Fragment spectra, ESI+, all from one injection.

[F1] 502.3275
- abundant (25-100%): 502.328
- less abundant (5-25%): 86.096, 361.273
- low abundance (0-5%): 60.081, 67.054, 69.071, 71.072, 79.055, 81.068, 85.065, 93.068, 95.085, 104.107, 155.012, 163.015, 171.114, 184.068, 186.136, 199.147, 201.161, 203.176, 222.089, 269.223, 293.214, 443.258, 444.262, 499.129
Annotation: Main product ions: 361.273 C23H37O3+, 104.107 C5H14NO+, 95.085 C7H11+, 86.096 C5H12N+, 85.065 C5H9O+, 60.081 C3H10N+. Tentative composition C24H50NNaO6P+. Class: Glycerophospholipids.

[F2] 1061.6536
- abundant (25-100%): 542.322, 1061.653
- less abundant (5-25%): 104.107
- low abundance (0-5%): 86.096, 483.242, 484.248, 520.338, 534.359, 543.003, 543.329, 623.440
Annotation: Tentative composition C52H100N2NaO14P2+. Another ion of the same compound would help confirm this.

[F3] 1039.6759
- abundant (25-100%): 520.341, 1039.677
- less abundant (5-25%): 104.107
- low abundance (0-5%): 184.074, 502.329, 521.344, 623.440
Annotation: Main product ions: 184.074 C5H15NO4P+, 104.107 C5H14NO+. Tentative composition C52H101N2O14P2+.

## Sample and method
Organism or sample type: Homo sapiens
MS platform: 6545 Q-TOF LC/MS
Dose: 10 uL injection
Study: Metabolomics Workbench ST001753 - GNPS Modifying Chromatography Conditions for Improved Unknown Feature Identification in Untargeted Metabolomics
